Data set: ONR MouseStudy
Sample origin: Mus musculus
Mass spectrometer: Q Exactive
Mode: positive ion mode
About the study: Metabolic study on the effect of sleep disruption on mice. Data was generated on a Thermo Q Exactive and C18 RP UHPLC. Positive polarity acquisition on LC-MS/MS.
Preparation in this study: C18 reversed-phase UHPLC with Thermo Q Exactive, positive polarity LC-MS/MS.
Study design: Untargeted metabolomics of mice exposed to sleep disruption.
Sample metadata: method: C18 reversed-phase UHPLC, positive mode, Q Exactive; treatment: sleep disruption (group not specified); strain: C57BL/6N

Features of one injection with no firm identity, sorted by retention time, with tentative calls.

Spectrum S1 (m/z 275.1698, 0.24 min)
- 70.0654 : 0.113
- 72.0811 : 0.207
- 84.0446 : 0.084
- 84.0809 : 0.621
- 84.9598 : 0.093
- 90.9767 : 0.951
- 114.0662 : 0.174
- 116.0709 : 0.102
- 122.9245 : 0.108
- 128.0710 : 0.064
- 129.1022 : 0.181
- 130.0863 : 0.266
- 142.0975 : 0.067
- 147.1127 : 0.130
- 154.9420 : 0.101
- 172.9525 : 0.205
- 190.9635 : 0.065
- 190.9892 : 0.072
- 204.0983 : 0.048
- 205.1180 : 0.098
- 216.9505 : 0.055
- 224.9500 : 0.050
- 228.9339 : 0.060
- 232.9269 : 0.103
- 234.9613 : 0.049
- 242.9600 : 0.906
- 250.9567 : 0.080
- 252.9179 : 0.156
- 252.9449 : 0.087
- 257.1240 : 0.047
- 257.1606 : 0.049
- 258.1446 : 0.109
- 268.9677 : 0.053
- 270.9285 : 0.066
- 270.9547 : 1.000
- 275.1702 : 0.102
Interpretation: Losses from the precursor: NH3 to 258.1446. Small ions: 147.1127 C6H15N2O2+, 116.0709 C5H10NO2+, 84.0809 C5H10N+, 84.0446 C4H6NO+, 72.0811 C4H10N+, 70.0654 C4H8N+. Often a marker: 84.0809 (lysine or pipecolate immonium); isomers are possible.

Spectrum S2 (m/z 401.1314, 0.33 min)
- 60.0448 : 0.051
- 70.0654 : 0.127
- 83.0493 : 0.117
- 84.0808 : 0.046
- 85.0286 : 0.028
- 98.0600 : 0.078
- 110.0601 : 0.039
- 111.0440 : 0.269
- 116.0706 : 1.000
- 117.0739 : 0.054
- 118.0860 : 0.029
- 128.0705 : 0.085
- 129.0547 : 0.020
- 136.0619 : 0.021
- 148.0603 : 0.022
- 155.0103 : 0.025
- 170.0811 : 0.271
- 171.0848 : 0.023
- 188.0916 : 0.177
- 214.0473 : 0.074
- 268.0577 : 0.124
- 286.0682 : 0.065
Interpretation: Small ions: 116.0706 C5H10NO2+, 70.0654 C4H8N+, 60.0448 C2H6NO+.

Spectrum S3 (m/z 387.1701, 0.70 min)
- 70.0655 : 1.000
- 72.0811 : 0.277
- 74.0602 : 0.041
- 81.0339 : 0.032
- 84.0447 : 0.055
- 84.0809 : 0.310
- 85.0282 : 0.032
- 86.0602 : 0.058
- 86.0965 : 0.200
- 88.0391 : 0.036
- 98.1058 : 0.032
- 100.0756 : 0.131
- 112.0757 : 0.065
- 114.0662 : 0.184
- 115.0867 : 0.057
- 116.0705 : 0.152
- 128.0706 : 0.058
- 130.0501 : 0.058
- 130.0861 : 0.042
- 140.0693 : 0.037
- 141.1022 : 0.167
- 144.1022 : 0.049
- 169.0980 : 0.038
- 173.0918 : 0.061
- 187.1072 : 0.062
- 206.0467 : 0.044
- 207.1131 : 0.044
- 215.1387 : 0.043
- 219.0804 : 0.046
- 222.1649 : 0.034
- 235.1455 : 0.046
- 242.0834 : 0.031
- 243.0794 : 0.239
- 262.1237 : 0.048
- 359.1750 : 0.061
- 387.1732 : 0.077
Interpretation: Small ions: 173.0918 C7H13N2O3+, 130.0501 C5H8NO3+, 116.0705 C5H10NO2+, 115.0867 C5H11N2O+, 86.0965 C5H12N+, 86.0602 C4H8NO+, 84.0809 C5H10N+, 84.0447 C4H6NO+, 72.0811 C4H10N+, 70.0655 C4H8N+. Often a marker: 86.0965 (leucine or isoleucine immonium), 84.0809 (lysine or pipecolate immonium), 70.0655 (proline immonium); isomers are possible. Tentative formulas, best first: C24H23N2O3+ 0.38.

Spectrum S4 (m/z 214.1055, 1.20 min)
- 70.0653 : 0.307 (C4H8N+ (loss of C6H8O4))
- 72.0811 : 0.366 (C4H10N+ (loss of C6H6O4))
- 81.0696 : 0.084 (C6H9+ (loss of C4H7NO4))
- 84.0809 : 0.314 (C5H10N+ (loss of C5H6O4))
- 84.9597 : 0.650
- 86.0964 : 0.233 (C5H12N+ (loss of C5H4O4))
- 87.0442 : 0.086 (C4H7O2+ (loss of C6H9NO2))
- 88.0757 : 0.131 (C4H10NO+ (loss of C6H6O3))
- 95.0852 : 0.100 (C7H11+ (loss of C3H5NO4))
- 98.0600 : 0.240 (C5H8NO+ (loss of C5H8O3))
- 102.9704 : 0.105
- 107.0856 : 0.102 (C8H11+ (loss of C2H5NO4))
- 109.0649 : 0.110 (C7H9O+ (loss of C3H7NO3))
- 116.0705 : 0.085 (C5H10NO2+ (loss of C5H6O2))
- 122.0601 : 0.616 (C7H8NO+ (loss of C3H8O3))
- 123.0804 : 0.091 (C8H11O+ (loss of C2H5NO3))
- 135.0797 : 0.084 (C9H11O+ (loss of CH5NO3))
- 135.1162 : 0.086
- 136.0755 : 0.257 (C8H10NO+ (loss of C2H6O3))
- 137.0595 : 0.287 (C8H9O2+ (loss of C2H7NO2))
- 140.0704 : 1.000 (C7H10NO2+ (loss of C3H6O2))
- 151.0752 : 0.524 (C9H11O2+ (loss of CH5NO2))
- 154.0862 : 0.357 (C8H12NO2+ (loss of C2H4O2))
- 155.0703 : 0.675 (C8H11O3+ (loss of C2H5NO))
- 158.9280 : 0.333
- 168.0654 : 0.272 (C8H10NO3+ (loss of C2H6O))
- 168.1019 : 0.334 (C9H14NO2+ (loss of CH2O2))
- 169.0425 : 0.445
- 176.9387 : 0.656
- 179.0706 : 0.123 (C10H11O3+ (loss of H2O + NH3))
- 182.0809 : 0.146 (C9H12NO3+ (loss of CH4O))
- 194.9486 : 0.273
- 196.0971 : 0.355 (C10H14NO3+ (loss of H2O))
- 197.0806 : 0.127 (C10H13O4+ (loss of NH3))
- 204.9337 : 0.518
- 214.1072 : 0.952 (C10H16NO4+ (precursor))
Interpretation: C10H16NO4+; most likely C10H15NO4 as [M+H]+. No structure assigned. (p = 0.88)

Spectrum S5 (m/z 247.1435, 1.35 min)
- 58.0656 : 0.095 (C3H8N+ (loss of C11H11NO2))
- 60.0813 : 0.278 (C3H10N+ (loss of C11H9NO2))
- 67.0547 : 0.051 (C5H7+ (loss of C9H12N2O2))
- 70.0655 : 0.265 (C4H8N+ (loss of C10H11NO2))
- 72.0811 : 0.095 (C4H10N+ (loss of C10H9NO2))
- 84.0809 : 0.614 (C5H10N+ (loss of C9H9NO2))
- 86.0965 : 0.166 (C5H12N+ (loss of C9H7NO2))
- 100.0755 : 0.049 (C5H10NO+ (loss of C9H9NO))
- 107.0493 : 0.064 (C7H7O+ (loss of C7H12N2O))
- 110.0709 : 0.063
- 112.1121 : 0.516 (C7H14N+ (loss of C7H5NO2))
- 113.0708 : 0.284 (C5H9N2O+ (loss of C9H10O))
- 120.0807 : 0.080 (C8H10N+ (loss of C6H9NO2))
- 121.0281 : 0.215 (C7H5O2+ (loss of C7H14N2))
- 123.0436 : 0.066 (C7H7O2+ (loss of C7H12N2))
- 124.0869 : 1.000
- 125.0595 : 0.048 (C7H9O2+ (loss of C7H10N2))
- 129.1385 : 0.247
- 145.8910 : 0.051
- 146.0601 : 0.326 (C9H8NO+ (loss of C5H11NO))
- 147.0542 : 0.058
- 155.1177 : 0.917 (C8H15N2O+ (loss of C6H4O))
- 165.0547 : 0.090
- 182.1918 : 0.048
- 188.0704 : 0.464 (C11H10NO2+ (loss of C3H9N))
- 189.0751 : 0.067
- 201.0320 : 0.060
- 202.0861 : 0.459 (C12H12NO2+ (loss of C2H7N))
- 209.0967 : 0.292
- 212.1756 : 0.114
- 224.9250 : 0.048
- 229.2026 : 0.324
- 230.1393 : 0.053
- 236.1141 : 0.055
- 237.0911 : 0.236
- 247.1438 : 0.284 (C14H19N2O2+ (precursor))
Interpretation: Best ion formula, uncertain: C14H19N2O2+. This scan alone may not settle the call. (p = 0.88)

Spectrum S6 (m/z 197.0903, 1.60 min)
- 58.0656 : 0.133 (C3H8N+ (loss of C4H6NNaO3))
- 70.0654 : 0.257 (C4H8N+ (loss of C3H6NNaO3))
- 72.0811 : 0.487 (C4H10N+ (loss of C3H4NNaO3))
- 81.0335 : 0.092 (C5H5O+ (loss of C2H9N2NaO2))
- 81.0701 : 0.091 (C6H9+ (loss of CH5N2NaO3))
- 84.0446 : 0.094 (C4H6NO+ (loss of C3H8NNaO2))
- 84.0809 : 1.000 (C5H10N+ (loss of C2H4NNaO3))
- 86.0967 : 0.113 (C5H12N+ (loss of C2H2NNaO3))
- 91.0540 : 0.117 (C7H7+ (loss of H7N2NaO3))
- 93.0700 : 0.754 (C7H9+ (loss of H5N2NaO3))
- 95.0854 : 0.106 (C7H11+ (loss of H3N2NaO3))
- 109.0648 : 0.094 (C7H9O+ (loss of H5N2NaO2))
- 110.0599 : 0.128 (C6H8NO+ (loss of CH6NNaO2))
- 113.9640 : 0.096
- 124.0755 : 0.103 (C7H10NO+ (loss of H4NNaO2))
- 134.0597 : 0.102
- 134.0962 : 0.227
- 136.0756 : 0.263
- 137.0595 : 0.279
- 138.0549 : 0.288 (C7H8NO2+ (loss of H6NNaO))
- 140.0703 : 0.229 (C7H10NO2+ (loss of H4NNaO))
- 150.0544 : 0.104
- 150.0915 : 0.117
- 151.0752 : 0.122
- 151.0863 : 0.104
- 152.0706 : 0.345
- 152.1069 : 0.108
- 154.0846 : 0.692 (C6H13NNaO2+ (loss of HNCO))
- 156.0653 : 0.132 (C7H10NO3+ (loss of H4NNa))
- 162.0553 : 0.118
- 172.9775 : 0.094
- 174.9847 : 0.579
- 178.0863 : 0.089
- 180.0294 : 0.745
- 180.0647 : 0.525
- 181.0319 : 0.109
Interpretation: C7H14N2NaO3+; most likely C7H14N2O3 as [M+Na]+. No structure assigned. Another ion of the same compound would help confirm this. (p = 0.70)

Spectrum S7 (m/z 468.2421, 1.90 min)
- 56.0501 : 0.045 (C3H6N+)
- 70.0290 : 0.045 (C3H4NO+)
- 70.0655 : 1.000 (C4H8N+)
- 72.0812 : 0.349 (C4H10N+)
- 74.0602 : 0.074 (C3H8NO+)
- 84.0444 : 0.186 (C4H6NO+)
- 84.0809 : 0.476 (C5H10N+)
- 86.0604 : 0.062 (C4H8NO+)
- 86.0966 : 0.725 (C5H12N+)
- 88.0390 : 0.035
- 109.8681 : 0.041
- 110.0712 : 0.230 (C5H8N3+)
- 112.0869 : 0.055 (C5H10N3+)
- 114.0664 : 0.058 (C4H8N3O+)
- 115.0867 : 0.050 (C5H11N2O+)
- 116.0707 : 0.527 (C5H10NO2+)
- 120.0806 : 0.158 (C8H10N+)
- 129.1019 : 0.143 (C6H13N2O+)
- 130.0498 : 0.047 (C5H8NO3+)
- 130.0861 : 0.149 (C6H12NO2+)
- 132.0655 : 0.040 (C5H10NO3+)
- 136.0756 : 0.207 (C8H10NO+)
- 145.8176 : 0.036
- 156.0770 : 0.064 (C6H10N3O2+)
- 164.0703 : 0.038
- 168.1379 : 0.055 (C10H18NO+)
- 172.1337 : 0.040
- 196.0717 : 0.050 (C8H10N3O3+)
- 213.1227 : 0.089 (C10H17N2O3+)
- 240.1329 : 0.054
- 308.1548 : 0.148
- 370.1967 : 0.048
- 468.2410 : 0.253 (C19H35N5NaO7+ (precursor))
Interpretation: Best ion formula, uncertain: C19H35N5NaO7+. Another ion of the same compound would help confirm this. (p = 0.72)

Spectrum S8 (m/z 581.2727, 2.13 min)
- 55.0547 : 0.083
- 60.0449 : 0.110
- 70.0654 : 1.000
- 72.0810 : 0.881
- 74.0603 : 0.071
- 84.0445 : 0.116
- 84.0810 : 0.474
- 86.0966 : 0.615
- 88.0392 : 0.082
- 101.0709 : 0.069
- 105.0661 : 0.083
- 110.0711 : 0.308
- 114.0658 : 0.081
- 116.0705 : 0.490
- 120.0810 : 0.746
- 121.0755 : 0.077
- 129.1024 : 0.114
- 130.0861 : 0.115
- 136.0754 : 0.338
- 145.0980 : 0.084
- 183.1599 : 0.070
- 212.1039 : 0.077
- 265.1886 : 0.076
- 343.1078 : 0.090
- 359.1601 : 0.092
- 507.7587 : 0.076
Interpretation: Small ions: 121.0755 C7H9N2+, 120.0810 C8H10N+, 116.0705 C5H10NO2+, 114.0658 C4H8N3O+, 101.0709 C4H9N2O+, 88.0392 C3H6NO2+, 86.0966 C5H12N+, 84.0810 C5H10N+, 84.0445 C4H6NO+, 74.0603 C3H8NO+, 72.0810 C4H10N+, 70.0654 C4H8N+, 60.0449 C2H6NO+, 55.0547 C4H7+. Often a marker: 120.0810 (phenylalanine immonium), 86.0966 (leucine or isoleucine immonium), 84.0810 (lysine or pipecolate immonium); isomers are possible.
